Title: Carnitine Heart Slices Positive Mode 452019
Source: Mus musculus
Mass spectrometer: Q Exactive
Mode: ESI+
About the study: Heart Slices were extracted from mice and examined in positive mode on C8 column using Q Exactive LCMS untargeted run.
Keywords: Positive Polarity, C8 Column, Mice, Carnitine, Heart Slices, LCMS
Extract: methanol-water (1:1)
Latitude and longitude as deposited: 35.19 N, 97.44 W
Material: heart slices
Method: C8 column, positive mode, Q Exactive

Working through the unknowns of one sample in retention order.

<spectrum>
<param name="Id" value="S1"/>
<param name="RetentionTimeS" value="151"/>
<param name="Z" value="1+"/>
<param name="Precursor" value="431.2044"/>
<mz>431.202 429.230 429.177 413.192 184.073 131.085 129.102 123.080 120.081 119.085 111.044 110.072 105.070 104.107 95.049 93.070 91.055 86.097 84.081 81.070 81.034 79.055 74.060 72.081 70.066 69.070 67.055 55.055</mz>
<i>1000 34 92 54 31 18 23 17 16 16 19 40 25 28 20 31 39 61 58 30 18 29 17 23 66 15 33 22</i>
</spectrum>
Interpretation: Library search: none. Formula: undetermined. By mass alone: 131.085 C10H11+, 120.081 C8H10N+, 119.085 C9H11+, 110.072 C5H8N3+, 105.070 C8H9+, 104.107 C5H14NO+, 95.049 C6H7O+, 93.070 C7H9+, 91.055 C7H7+, 86.097 C5H12N+, 84.081 C5H10N+, 81.070 C6H9+, 81.034 C5H5O+, 79.055 C6H7+, 74.060 C3H8NO+, 72.081 C4H10N+, 70.066 C4H8N+, 69.070 C5H9+, 67.055 C5H7+, 55.055 C4H7+. Possible markers: 120.081 (phenylalanine immonium), 110.072 (histidine immonium), 104.107 (choline).

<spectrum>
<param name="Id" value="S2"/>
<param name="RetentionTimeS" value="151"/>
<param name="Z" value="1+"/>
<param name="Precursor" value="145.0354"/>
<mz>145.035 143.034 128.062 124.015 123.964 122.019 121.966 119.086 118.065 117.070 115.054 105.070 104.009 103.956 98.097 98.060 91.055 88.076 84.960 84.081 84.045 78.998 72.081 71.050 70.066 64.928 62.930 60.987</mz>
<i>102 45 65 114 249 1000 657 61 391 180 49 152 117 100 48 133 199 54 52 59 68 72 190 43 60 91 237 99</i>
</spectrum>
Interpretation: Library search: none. Formula: undetermined.

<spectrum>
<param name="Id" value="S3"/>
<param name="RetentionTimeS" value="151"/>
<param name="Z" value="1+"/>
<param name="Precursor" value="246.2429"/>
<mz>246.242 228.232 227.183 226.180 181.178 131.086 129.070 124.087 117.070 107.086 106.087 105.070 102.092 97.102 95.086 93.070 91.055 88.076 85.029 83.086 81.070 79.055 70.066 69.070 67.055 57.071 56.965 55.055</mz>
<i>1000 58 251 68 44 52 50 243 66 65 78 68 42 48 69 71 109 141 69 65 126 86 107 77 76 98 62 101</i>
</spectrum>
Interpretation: Tentative composition C14H32NO2+. Likely class: Fatty Acyls. Estimated probability 0.90.
Peaks: 55.055 = C4H7+ (C10H25NO2 lost); 57.071 = C4H9+ (C10H23NO2 lost); 67.055 = C5H7+ (C9H25NO2 lost); 69.070 = C5H9+ (C9H23NO2 lost); 79.055 = C6H7+ (C8H25NO2 lost); 81.070 = C6H9+ (C8H23NO2 lost); 83.086 = C6H11+ (C8H21NO2 lost); 93.070 = C7H9+ (C7H23NO2 lost); 95.086 = C7H11+ (C7H21NO2 lost); 97.102 = C7H13+ (C7H19NO2 lost); 107.086 = C8H11+ (C6H21NO2 lost); 228.232 = C14H30NO+ (H2O lost); 246.242 = C14H32NO2+ precursor

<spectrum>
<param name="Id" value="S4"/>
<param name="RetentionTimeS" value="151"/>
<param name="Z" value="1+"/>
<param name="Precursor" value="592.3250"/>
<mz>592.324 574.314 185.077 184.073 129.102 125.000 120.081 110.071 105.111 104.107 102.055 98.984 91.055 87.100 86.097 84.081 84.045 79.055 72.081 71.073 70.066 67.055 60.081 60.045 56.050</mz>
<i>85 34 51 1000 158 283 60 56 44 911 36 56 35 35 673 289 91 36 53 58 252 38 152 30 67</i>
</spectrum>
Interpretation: [M+H]+ of C28H50NO10P; a weak lead is 2-(prostaglandin H2)-glycero-3-phosphocholine, CCCCCC(O)C=CC1C2CC(OO2)C1CC=CCCCC(=O)OC(CO)COP(=O)([O-])OCC[N+](C)(C)C or something close to it. Likely class: Fatty Acyls. Estimated probability 0.51.
Structure candidates for C28H50NO10P [M+H]+, most likely first: 16% 2-(prostaglandin H2)-glycero-3-phosphocholine, CCCCCC(O)C=CC1C2CC(OO2)C1CC=CCCCC(=O)OC(CO)COP(=O)([O-])OCC[N+](C)(C)C; 12% 2-(prostaglandin E2)-glycero-3-phosphocholine, CCCCCC(O)C=CC1C(O)CC(=O)C1CC=CCCCC(=O)OC(CO)COP(=O)([O-])OCC[N+](C)(C)C; 72% none of these
Peaks: 56.050 = C3H6N+; 60.081 = C3H10N+; 70.066 = C4H8N+; 72.081 = C4H10N+; 84.045 = C4H6NO+; 84.081 = C5H10N+; 86.097 = C5H12N+; 98.984 = H4O4P+; 104.107 = C5H14NO+; 120.081 = C8H10N+; 125.000 = C2H6O4P+; 184.073 = C5H15NO4P+; 592.324 = C28H51NO10P+ precursor

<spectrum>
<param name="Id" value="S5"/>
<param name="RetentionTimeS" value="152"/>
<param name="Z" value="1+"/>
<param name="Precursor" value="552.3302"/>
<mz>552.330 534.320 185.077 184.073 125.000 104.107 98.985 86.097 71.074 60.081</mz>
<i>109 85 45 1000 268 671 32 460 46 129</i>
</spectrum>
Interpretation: A weak lead: LPC 18:2;O2, C26H50NO9P, [M+H]+. Estimated probability 0.90.
Peaks: 60.081 = C3H10N+; 86.097 = C5H12N+; 104.107 = C5H14NO+; 125.000 = C2H6O4P+; 184.073 = C5H15NO4P+; 534.320 = C26H49NO8P+ (H2O lost); 552.330 = C26H51NO9P+ precursor

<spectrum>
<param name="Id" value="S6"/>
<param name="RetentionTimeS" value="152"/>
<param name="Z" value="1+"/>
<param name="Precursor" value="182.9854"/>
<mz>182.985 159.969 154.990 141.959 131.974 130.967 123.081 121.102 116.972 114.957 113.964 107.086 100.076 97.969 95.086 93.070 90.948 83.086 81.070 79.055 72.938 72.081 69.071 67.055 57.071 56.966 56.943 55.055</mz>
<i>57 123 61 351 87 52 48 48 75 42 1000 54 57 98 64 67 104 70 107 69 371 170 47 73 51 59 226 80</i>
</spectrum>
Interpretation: Reads as inorganic or metal-containing ion. Estimated probability 0.80.

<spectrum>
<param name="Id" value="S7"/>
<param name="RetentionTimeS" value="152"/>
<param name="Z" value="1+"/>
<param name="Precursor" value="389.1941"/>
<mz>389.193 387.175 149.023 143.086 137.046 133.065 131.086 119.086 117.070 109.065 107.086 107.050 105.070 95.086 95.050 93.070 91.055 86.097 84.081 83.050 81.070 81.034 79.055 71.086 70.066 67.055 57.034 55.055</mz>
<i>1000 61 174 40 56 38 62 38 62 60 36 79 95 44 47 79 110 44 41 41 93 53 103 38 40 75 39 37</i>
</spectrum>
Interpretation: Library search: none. Formula: undetermined. By mass alone: 143.086 C11H11+, 137.046 C5H5N4O+, 131.086 C10H11+, 119.086 C9H11+, 117.070 C9H9+, 109.065 C7H9O+, 107.086 C8H11+, 107.050 C7H7O+, 105.070 C8H9+, 95.086 C7H11+, 95.050 C6H7O+, 93.070 C7H9+, 91.055 C7H7+, 86.097 C5H12N+, 84.081 C5H10N+, 83.050 C5H7O+, 81.070 C6H9+, 81.034 C5H5O+, 79.055 C6H7+, 71.086 C5H11+, 70.066 C4H8N+, 67.055 C5H7+, 57.034 C3H5O+, 55.055 C4H7+. Possible markers: 91.055 (benzyl or tropylium), 84.081 (lysine or pipecolate immonium), 70.066 (proline immonium).

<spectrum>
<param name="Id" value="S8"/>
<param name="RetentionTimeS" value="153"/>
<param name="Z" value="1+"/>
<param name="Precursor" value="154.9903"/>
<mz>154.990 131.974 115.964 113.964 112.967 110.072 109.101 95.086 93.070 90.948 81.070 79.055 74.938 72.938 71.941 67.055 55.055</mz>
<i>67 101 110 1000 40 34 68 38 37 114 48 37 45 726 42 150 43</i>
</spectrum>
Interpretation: Likely iron adduct ion: FeC4H7N2O+. Estimated probability 0.94.

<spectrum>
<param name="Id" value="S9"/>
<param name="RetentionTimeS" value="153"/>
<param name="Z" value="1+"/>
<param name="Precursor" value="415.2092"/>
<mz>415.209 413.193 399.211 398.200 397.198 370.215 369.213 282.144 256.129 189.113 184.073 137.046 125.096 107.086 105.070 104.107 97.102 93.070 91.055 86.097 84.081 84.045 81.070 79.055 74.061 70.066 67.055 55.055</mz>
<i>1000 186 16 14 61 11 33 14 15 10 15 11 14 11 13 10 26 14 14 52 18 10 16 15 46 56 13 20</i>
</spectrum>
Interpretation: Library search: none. Tentative formulas, best first: C20H27N6O4+ (score 0.10, explains 87%). By mass alone: 137.046 C5H5N4O+, 107.086 C8H11+, 105.070 C8H9+, 104.107 C5H14NO+, 97.102 C7H13+, 93.070 C7H9+, 91.055 C7H7+, 86.097 C5H12N+, 84.081 C5H10N+, 84.045 C4H6NO+, 81.070 C6H9+, 79.055 C6H7+, 74.061 C3H8NO+, 70.066 C4H8N+, 67.055 C5H7+, 55.055 C4H7+. Possible markers: 70.066 (proline immonium).

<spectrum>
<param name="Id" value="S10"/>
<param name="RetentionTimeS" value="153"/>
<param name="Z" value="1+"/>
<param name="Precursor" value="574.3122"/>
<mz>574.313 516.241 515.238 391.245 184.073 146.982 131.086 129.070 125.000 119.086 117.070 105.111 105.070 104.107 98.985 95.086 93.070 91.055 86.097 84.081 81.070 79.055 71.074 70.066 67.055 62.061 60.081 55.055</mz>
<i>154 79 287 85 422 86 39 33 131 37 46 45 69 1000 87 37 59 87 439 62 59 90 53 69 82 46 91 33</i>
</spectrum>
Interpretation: Ion C28H49NO9P+, likely [M+H]+ of C28H48NO9P; structure open. A better scan would help confirm this. Estimated probability 0.78.
Peaks: 60.081 = C3H10N+; 62.061 = C2H8NO+; 67.055 = C5H7+; 70.066 = C4H8N+; 79.055 = C6H7+; 81.070 = C6H9+; 84.081 = C5H10N+; 86.097 = C5H12N+; 91.055 = C7H7+; 93.070 = C7H9+; 98.985 = H4O4P+; 104.107 = C5H14NO+; 105.070 = C8H9+; 117.070 = C9H9+; 125.000 = C2H6O4P+; 184.073 = C5H15NO4P+; 574.313 = C28H49NO9P+ precursor

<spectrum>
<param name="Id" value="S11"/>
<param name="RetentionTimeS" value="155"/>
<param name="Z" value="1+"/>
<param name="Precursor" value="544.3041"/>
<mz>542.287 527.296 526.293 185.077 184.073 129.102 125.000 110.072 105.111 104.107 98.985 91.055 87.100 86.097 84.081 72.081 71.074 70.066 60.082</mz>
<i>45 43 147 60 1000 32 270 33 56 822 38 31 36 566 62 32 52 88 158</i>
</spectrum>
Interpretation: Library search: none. Formula: undetermined. By mass alone: 104.107 C5H14NO+, 86.097 C5H12N+, 84.081 C5H10N+, 70.066 C4H8N+, 60.082 C3H10N+. Possible markers: 104.107 (choline).

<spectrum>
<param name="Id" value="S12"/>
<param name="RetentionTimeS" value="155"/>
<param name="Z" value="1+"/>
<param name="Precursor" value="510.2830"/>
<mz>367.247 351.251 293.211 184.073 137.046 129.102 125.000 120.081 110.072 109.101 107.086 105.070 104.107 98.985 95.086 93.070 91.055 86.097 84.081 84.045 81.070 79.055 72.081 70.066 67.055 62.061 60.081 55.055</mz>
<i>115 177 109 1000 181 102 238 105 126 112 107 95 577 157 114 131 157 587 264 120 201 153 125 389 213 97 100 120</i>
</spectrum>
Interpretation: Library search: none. Formula: undetermined. By mass alone: 120.081 C8H10N+, 110.072 C5H8N3+, 109.101 C8H13+, 107.086 C8H11+, 105.070 C8H9+, 104.107 C5H14NO+, 95.086 C7H11+, 93.070 C7H9+, 91.055 C7H7+, 86.097 C5H12N+, 84.081 C5H10N+, 84.045 C4H6NO+, 81.070 C6H9+, 79.055 C6H7+, 72.081 C4H10N+, 70.066 C4H8N+, 67.055 C5H7+, 62.061 C2H8NO+, 60.081 C3H10N+, 55.055 C4H7+. Possible markers: 104.107 (choline), 91.055 (benzyl or tropylium), 84.081 (lysine or pipecolate immonium).

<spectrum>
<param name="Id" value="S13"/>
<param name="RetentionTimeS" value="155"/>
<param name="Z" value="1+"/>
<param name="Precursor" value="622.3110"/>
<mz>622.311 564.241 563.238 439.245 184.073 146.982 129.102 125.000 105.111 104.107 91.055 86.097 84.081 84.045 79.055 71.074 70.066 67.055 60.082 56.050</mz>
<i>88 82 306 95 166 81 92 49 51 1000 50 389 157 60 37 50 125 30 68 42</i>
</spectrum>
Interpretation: A weak lead: PC 22:5;O, C30H50NO9P, [M+Na]+. Estimated probability 0.55.
Peaks: 56.050 = C3H6N+; 60.082 = C3H10N+; 70.066 = C4H8N+; 84.045 = C4H6NO+; 84.081 = C5H10N+; 86.097 = C5H12N+; 91.055 = C7H7+; 104.107 = C5H14NO+; 146.982 = C2H5NaO4P+; 563.238 = C27H41NaO9P+ (C3H9N lost); 622.311 = C30H50NNaO9P+ precursor

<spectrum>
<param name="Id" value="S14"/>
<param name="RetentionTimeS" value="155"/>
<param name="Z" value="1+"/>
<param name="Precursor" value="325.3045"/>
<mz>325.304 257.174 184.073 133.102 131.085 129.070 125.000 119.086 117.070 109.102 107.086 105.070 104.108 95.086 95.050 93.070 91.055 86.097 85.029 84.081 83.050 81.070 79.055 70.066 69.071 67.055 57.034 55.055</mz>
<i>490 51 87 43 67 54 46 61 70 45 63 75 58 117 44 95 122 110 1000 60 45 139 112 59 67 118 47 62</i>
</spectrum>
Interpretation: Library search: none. Formula: undetermined. By mass alone: 119.086 C9H11+, 117.070 C9H9+, 107.086 C8H11+, 105.070 C8H9+, 104.108 C5H14NO+, 95.086 C7H11+, 93.070 C7H9+, 91.055 C7H7+, 86.097 C5H12N+, 85.029 C4H5O2+, 84.081 C5H10N+, 81.070 C6H9+, 79.055 C6H7+, 70.066 C4H8N+, 69.071 C5H9+, 67.055 C5H7+, 55.055 C4H7+.

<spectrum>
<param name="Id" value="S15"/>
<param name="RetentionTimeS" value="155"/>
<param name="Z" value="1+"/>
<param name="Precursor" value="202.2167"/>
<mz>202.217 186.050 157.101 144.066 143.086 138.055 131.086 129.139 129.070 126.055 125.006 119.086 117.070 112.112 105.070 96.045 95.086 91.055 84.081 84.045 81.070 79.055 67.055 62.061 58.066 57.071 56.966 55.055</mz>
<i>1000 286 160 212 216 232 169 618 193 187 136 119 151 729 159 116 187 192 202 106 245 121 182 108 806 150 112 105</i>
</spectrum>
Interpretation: Tentative composition C12H28NO+.

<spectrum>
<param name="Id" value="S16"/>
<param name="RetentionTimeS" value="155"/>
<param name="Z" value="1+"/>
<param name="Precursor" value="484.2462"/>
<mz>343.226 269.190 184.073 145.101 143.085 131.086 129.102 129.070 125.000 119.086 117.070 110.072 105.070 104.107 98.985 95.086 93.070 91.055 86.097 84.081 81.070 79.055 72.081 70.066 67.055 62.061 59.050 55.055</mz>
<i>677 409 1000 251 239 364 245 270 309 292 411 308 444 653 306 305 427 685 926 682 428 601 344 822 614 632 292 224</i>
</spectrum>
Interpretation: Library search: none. Tentative formulas, best first: C24H39NO7P+ (score 0.22, explains 96%). By mass alone: 145.101 C11H13+, 143.085 C11H11+, 131.086 C10H11+, 129.070 C10H9+, 119.086 C9H11+, 117.070 C9H9+, 110.072 C5H8N3+, 105.070 C8H9+, 104.107 C5H14NO+, 95.086 C7H11+, 93.070 C7H9+, 91.055 C7H7+, 86.097 C5H12N+, 84.081 C5H10N+, 81.070 C6H9+, 79.055 C6H7+, 72.081 C4H10N+, 70.066 C4H8N+, 67.055 C5H7+, 62.061 C2H8NO+, 59.050 C3H7O+, 55.055 C4H7+. Possible markers: 110.072 (histidine immonium), 104.107 (choline), 91.055 (benzyl or tropylium).

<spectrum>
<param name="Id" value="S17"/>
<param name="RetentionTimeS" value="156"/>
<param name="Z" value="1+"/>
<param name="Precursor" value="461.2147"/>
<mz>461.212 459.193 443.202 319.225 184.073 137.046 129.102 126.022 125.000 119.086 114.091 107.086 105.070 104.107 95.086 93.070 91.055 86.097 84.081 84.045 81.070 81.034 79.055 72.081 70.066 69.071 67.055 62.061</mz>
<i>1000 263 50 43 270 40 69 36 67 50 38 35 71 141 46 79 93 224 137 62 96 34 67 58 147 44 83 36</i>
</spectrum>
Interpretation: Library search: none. Formula: undetermined. By mass alone: 119.086 C9H11+, 107.086 C8H11+, 105.070 C8H9+, 104.107 C5H14NO+, 95.086 C7H11+, 93.070 C7H9+, 91.055 C7H7+, 86.097 C5H12N+, 84.081 C5H10N+, 84.045 C4H6NO+, 81.070 C6H9+, 81.034 C5H5O+, 79.055 C6H7+, 72.081 C4H10N+, 70.066 C4H8N+, 69.071 C5H9+, 67.055 C5H7+, 62.061 C2H8NO+. Possible markers: 104.107 (choline), 91.055 (benzyl or tropylium), 84.081 (lysine or pipecolate immonium).

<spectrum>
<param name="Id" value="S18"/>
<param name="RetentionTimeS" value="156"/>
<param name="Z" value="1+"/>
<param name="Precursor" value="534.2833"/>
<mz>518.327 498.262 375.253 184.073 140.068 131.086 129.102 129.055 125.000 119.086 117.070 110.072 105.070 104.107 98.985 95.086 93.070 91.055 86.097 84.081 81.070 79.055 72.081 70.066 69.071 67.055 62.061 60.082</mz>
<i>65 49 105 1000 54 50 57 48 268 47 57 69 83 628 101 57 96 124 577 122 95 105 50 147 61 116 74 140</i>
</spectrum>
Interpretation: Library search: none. Tentative formulas, best first: C25H45NO9P+ (score 0.17, explains 91%). By mass alone: 117.070 C9H9+, 110.072 C5H8N3+, 105.070 C8H9+, 104.107 C5H14NO+, 95.086 C7H11+, 93.070 C7H9+, 91.055 C7H7+, 86.097 C5H12N+, 84.081 C5H10N+, 81.070 C6H9+, 79.055 C6H7+, 70.066 C4H8N+, 69.071 C5H9+, 67.055 C5H7+, 62.061 C2H8NO+, 60.082 C3H10N+. Possible markers: 104.107 (choline).

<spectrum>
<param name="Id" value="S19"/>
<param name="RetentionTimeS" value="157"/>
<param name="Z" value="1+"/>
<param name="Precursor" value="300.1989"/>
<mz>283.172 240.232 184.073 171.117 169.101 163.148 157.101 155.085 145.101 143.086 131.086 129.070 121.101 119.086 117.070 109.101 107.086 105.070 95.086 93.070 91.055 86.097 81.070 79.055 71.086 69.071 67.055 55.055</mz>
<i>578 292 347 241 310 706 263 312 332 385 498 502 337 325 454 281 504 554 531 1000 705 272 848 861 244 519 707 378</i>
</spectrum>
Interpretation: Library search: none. Tentative formulas, best first: C16H30NO2S+ (score 0.56, explains 91%). Top candidate: [M+H]+ of C16H29NO2S. Under C16H30NO2S+: fragment formulas: 240.232 C15H30NO+, 171.117 C13H15+, 163.148 C12H19+, 157.101 C12H13+, 155.085 C12H11+, 145.101 C11H13+, 143.086 C11H11+, 131.086 C10H11+, 129.070 C10H9+, 121.101 C9H13+, 119.086 C9H11+, 117.070 C9H9+, 109.101 C8H13+, 107.086 C8H11+, 105.070 C8H9+, 95.086 C7H11+, 93.070 C7H9+, 91.055 C7H7+, 86.097 C5H12N+, 81.070 C6H9+, 79.055 C6H7+, 71.086 C5H11+, 69.071 C5H9+, 67.055 C5H7+, 55.055 C4H7+.
